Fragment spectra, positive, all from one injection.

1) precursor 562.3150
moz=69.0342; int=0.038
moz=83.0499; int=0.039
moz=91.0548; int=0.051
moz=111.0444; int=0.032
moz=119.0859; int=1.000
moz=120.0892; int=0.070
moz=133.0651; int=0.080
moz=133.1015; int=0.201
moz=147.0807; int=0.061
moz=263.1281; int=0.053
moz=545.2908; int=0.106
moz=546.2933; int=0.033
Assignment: Neutral losses: NH3 to 545.2908. Tentative formulas, best first: C34H44NO6+ (88% of fragment height); C29H44N3O8+ (97% of fragment height). Under C34H44NO6+: fragment formulas: 545.2908 C34H41O6+, 263.1281 C15H19O4+, 147.0807 C10H11O+, 133.1015 C10H13+, 133.0651 C9H9O+, 119.0859 C9H11+, 91.0548 C7H7+. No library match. Retention time: 4.4 min.

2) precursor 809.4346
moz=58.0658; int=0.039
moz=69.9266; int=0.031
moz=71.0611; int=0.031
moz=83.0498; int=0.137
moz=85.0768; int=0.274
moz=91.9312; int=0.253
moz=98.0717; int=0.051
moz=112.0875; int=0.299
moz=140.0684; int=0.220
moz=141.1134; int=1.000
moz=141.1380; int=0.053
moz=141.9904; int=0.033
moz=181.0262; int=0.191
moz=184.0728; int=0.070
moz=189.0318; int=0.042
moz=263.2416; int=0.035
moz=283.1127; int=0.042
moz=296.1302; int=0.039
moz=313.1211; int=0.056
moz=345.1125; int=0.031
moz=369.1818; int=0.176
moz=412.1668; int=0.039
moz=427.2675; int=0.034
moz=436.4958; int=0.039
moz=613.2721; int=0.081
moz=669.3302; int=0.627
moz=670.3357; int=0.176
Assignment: Low-mass fragments fit 141.1134 C6H13N4+, 85.0768 C4H9N2+, 83.0498 C5H7O+. No confident formula. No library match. Retention time: 4.4 min.

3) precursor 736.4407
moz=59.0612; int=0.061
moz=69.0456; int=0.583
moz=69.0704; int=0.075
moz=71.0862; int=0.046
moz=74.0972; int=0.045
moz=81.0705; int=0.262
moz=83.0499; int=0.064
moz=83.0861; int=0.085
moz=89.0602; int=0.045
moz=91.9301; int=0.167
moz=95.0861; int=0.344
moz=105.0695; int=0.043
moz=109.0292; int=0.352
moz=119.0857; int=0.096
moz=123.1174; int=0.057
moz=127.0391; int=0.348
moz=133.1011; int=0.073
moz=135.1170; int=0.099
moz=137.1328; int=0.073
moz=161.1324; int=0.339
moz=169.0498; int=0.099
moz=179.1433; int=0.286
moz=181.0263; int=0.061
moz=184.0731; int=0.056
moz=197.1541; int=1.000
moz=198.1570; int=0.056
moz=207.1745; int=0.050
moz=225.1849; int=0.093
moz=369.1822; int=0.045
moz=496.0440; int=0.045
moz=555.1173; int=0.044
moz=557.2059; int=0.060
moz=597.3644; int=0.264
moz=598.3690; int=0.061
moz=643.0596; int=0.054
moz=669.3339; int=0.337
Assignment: Low-mass fragments fit 161.1324 C12H17+, 137.1328 C10H17+, 135.1170 C10H15+, 133.1011 C10H13+, 123.1174 C9H15+, 119.0857 C9H11+, 109.0292 C6H5O2+, 95.0861 C7H11+, 83.0861 C6H11+, 83.0499 C5H7O+, 81.0705 C6H9+, 69.0704 C5H9+, 69.0456 C3H5N2+, 59.0612 C2H7N2+. No confident formula. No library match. Retention time: 4.4 min.

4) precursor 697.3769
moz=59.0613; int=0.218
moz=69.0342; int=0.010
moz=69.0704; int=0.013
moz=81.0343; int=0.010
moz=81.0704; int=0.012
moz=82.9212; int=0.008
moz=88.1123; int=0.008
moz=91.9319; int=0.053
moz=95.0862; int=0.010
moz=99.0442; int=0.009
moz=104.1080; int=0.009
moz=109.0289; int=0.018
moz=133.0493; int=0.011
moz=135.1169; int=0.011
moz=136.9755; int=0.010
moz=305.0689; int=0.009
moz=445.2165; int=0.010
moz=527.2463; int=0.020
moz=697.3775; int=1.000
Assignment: Low-mass fragments fit 81.0704 C6H9+, 69.0704 C5H9+, 59.0613 C2H7N2+. No confident formula. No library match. Retention time: 4.4 min.

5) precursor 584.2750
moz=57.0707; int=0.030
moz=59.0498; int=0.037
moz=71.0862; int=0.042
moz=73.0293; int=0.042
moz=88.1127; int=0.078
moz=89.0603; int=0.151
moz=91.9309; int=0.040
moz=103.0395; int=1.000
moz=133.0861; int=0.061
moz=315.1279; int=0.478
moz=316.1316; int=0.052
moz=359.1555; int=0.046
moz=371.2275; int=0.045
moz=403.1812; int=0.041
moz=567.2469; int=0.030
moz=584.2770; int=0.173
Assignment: Best ion formula, uncertain: C27H48Cl2NO8+. Estimated probability 0.65. Retention time: 4.4 min.
Possible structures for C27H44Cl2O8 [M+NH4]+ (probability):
  CCCCCCCCCc1cc(Cl)c(OCCOCCOCCOCCOCCOCC(=O)O)c(Cl)c1 (in silico), p=0.08
  CCCCCCCCCc1ccc(OCCOCCOCCOCCOCCOCC(=O)O)c(Cl)c1Cl (in silico), p=0.03
  other, p=0.89
Peak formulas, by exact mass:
  584.2770 precursor
  403.1812 C21H33Cl2O3+
  371.2275 C22H37Cl2+
  359.1555 C19H29Cl2O2+
  315.1279 C17H25Cl2O+
  103.0395 C4H7O3+
  73.0293 C3H5O2+
  71.0862 C5H11+

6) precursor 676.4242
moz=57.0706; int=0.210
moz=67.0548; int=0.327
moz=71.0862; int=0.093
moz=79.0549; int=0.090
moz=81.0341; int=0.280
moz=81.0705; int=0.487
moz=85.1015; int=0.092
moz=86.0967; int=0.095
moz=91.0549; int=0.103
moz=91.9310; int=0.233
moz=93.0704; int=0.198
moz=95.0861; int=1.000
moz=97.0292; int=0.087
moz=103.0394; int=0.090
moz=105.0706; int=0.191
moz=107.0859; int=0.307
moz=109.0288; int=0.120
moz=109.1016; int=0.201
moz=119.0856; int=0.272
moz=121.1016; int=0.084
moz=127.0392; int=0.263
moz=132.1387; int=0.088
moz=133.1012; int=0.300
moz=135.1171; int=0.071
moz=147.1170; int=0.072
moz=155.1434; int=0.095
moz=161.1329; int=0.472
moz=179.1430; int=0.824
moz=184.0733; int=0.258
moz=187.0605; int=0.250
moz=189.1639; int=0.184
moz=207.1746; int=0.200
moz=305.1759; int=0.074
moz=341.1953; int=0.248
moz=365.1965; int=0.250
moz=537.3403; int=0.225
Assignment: Low-mass fragments fit 161.1329 C12H17+, 147.1170 C11H15+, 135.1171 C10H15+, 133.1012 C10H13+, 132.1387 C7H18NO+, 121.1016 C9H13+, 119.0856 C9H11+, 109.1016 C8H13+, 107.0859 C8H11+, 105.0706 C8H9+, 103.0394 C4H7O3+, 97.0292 C5H5O2+, 95.0861 C7H11+, 93.0704 C7H9+, 91.0549 C7H7+, 86.0967 C5H12N+, 85.1015 C6H13+, 81.0705 C6H9+, 81.0341 C5H5O+, 79.0549 C6H7+, 71.0862 C5H11+, 67.0548 C5H7+, 57.0706 C4H9+. Tentative formulas, best first: C34H62NO12+ (92% of fragment height). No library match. Retention time: 4.4 min.

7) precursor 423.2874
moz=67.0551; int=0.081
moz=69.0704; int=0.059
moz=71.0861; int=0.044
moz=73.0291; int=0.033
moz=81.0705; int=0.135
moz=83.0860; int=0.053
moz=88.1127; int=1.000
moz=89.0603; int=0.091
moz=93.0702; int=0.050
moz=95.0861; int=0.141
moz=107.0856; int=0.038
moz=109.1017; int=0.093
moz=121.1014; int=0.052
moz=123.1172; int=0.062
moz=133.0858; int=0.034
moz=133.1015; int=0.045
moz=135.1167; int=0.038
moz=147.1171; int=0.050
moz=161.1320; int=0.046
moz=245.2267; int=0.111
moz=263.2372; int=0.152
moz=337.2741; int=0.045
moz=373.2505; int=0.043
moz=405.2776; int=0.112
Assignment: Best ion formula, uncertain: C28H39O3+. The call may need more than this one scan. Some main peaks are unassigned, so the spectrum may be mixed. Retention time: 4.4 min.

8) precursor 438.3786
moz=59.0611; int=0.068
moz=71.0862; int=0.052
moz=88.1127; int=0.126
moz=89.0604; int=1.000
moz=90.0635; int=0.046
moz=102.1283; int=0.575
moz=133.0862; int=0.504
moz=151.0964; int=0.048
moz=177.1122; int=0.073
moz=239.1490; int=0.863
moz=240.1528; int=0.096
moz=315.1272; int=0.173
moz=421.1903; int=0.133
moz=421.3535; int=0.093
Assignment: Best ion formula, uncertain: C23H52NO6+. Estimated probability 0.76. Retention time: 4.4 min.
Peak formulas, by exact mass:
  421.3535 C23H49O6+ (NH3 lost)
  239.1490 C10H23O6+
  151.0964 C6H15O4+
  71.0862 C5H11+

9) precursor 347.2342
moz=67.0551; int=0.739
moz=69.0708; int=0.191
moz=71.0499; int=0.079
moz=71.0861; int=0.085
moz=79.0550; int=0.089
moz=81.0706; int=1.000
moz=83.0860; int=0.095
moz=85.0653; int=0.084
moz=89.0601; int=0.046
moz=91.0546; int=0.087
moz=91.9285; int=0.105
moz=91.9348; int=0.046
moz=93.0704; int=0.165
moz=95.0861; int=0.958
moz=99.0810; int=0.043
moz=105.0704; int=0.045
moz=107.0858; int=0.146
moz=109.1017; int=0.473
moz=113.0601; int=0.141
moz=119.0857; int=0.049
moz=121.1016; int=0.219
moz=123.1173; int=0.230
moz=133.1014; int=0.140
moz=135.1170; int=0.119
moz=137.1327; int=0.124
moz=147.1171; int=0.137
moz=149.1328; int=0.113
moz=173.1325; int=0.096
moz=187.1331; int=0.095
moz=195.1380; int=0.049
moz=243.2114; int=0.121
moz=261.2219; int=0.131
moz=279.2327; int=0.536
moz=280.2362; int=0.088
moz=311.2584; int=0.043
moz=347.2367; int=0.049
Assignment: Likely formula C19H35ClO3 ([M+H]+, ion C19H36ClO3+). Another ion of the same compound would help confirm this. Estimated probability 0.83. Retention time: 4.4 min.
Peak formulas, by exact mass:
  347.2367 precursor
  311.2584 C19H35O3+ (HCl lost)
  279.2327 C18H31O2+ (CH5ClO lost)
  261.2219 C18H29O+ (CH7ClO2 lost)
  243.2114 C18H27+
  187.1331 C10H19O3+
  173.1325 C13H17+
  149.1328 C11H17+
  147.1171 C11H15+
  137.1327 C10H17+
  135.1170 C10H15+
  133.1014 C10H13+
  123.1173 C9H15+
  121.1016 C9H13+
  119.0857 C9H11+
  113.0601 C6H9O2+
  109.1017 C8H13+
  107.0858 C8H11+
  105.0704 C8H9+
  99.0810 C6H11O+
  95.0861 C7H11+
  93.0704 C7H9+
  91.0546 C7H7+
  85.0653 C5H9O+
  83.0860 C6H11+
  81.0706 C6H9+
  79.0550 C6H7+
  71.0861 C5H11+
  71.0499 C4H7O+
  69.0708 C5H9+
  67.0551 C5H7+

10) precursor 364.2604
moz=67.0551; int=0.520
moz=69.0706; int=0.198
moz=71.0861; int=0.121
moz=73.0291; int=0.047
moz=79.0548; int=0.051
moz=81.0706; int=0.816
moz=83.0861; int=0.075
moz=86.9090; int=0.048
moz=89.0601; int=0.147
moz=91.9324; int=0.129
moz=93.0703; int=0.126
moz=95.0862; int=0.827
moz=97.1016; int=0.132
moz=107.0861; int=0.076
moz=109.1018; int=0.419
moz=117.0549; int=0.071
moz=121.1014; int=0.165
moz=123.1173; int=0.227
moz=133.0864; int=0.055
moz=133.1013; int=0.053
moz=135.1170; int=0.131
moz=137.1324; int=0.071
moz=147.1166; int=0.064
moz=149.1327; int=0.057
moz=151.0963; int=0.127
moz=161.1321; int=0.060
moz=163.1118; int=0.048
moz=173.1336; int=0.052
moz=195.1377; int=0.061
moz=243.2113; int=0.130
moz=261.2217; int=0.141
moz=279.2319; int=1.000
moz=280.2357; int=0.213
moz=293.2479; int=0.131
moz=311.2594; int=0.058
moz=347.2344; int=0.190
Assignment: Likely formula C19H35ClO3 ([M+NH4]+, ion C19H39ClNO3+). Another ion of the same compound would help confirm this. Estimated probability 0.83. Retention time: 4.4 min.
Peak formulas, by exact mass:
  347.2344 C19H36ClO3+ (NH3 lost)
  195.1377 C12H19O2+
  173.1336 C13H17+
  163.1118 C11H15O+
  149.1327 C11H17+
  147.1166 C11H15+
  137.1324 C10H17+
  135.1170 C10H15+
  133.1013 C10H13+
  123.1173 C9H15+
  121.1014 C9H13+
  117.0549 C5H9O3+
  109.1018 C8H13+
  107.0861 C8H11+
  97.1016 C7H13+
  95.0862 C7H11+
  93.0703 C7H9+
  83.0861 C6H11+
  81.0706 C6H9+
  79.0548 C6H7+
  73.0291 C3H5O2+
  71.0861 C5H11+
  69.0706 C5H9+
  67.0551 C5H7+

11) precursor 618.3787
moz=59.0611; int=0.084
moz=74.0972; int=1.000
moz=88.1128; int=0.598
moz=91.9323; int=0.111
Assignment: Low-mass fragments fit 88.1128 C5H14N+, 74.0972 C4H12N+, 59.0611 C2H7N2+. No confident formula. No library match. Retention time: 4.4 min.

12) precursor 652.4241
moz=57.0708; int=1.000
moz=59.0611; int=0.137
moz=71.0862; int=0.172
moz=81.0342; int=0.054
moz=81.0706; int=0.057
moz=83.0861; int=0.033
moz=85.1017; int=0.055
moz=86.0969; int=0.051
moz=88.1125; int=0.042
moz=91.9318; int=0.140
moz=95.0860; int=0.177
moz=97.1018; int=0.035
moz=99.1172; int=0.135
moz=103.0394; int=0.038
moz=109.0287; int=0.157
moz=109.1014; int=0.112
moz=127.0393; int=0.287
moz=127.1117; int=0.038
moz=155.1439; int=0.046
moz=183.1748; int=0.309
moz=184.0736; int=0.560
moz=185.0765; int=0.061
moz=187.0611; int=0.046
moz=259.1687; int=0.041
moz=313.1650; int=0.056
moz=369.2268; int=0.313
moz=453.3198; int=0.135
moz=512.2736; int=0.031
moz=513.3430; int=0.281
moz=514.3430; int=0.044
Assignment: Low-mass fragments fit 109.1014 C8H13+, 99.1172 C7H15+, 95.0860 C7H11+, 86.0969 C5H12N+, 85.1017 C6H13+, 81.0706 C6H9+, 81.0342 C5H5O+, 71.0862 C5H11+, 59.0611 C2H7N2+, 57.0708 C4H9+. No confident formula. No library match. Retention time: 4.5 min.

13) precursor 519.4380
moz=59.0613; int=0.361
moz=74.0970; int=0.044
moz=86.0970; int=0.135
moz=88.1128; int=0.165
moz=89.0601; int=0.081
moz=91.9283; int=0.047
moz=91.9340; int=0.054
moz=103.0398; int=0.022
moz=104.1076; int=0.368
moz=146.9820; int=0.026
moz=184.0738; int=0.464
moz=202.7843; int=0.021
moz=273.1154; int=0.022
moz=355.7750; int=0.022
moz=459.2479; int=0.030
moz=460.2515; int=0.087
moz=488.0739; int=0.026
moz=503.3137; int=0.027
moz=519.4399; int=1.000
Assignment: Low-mass fragments fit 104.1076 C5H14NO+, 89.0601 C4H9O2+, 88.1128 C5H14N+, 86.0970 C5H12N+, 74.0970 C4H12N+, 59.0613 C2H7N2+. Often a marker: 104.1076 (choline), 89.0601 (polyethylene glycol unit); isomers are possible. No confident formula. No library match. Retention time: 4.5 min.

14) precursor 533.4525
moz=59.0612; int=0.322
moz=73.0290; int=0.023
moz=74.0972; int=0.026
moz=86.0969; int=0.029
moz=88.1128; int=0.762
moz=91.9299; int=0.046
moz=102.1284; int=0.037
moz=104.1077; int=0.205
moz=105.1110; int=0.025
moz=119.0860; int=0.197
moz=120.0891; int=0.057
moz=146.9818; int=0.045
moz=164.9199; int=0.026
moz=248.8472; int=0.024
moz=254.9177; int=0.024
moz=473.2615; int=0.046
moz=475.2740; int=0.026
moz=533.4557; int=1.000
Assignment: Ion formula C32H62NaO4+; adduct and structure open. Another ion of the same compound would help confirm this. Some main peaks are unassigned, so the spectrum may be mixed. Retention time: 4.5 min.

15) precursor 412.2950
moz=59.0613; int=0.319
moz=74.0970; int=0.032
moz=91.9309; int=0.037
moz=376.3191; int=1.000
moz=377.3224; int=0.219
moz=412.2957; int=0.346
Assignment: Neutral losses: HCl to 376.3191. Low-mass fragments fit 59.0613 C2H7N2+. No confident formula. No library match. Retention time: 4.5 min.

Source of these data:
Mass spectrometer: Q-Exactive
Preparation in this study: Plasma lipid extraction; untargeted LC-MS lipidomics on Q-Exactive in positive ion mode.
Run type: pooled QC
Project: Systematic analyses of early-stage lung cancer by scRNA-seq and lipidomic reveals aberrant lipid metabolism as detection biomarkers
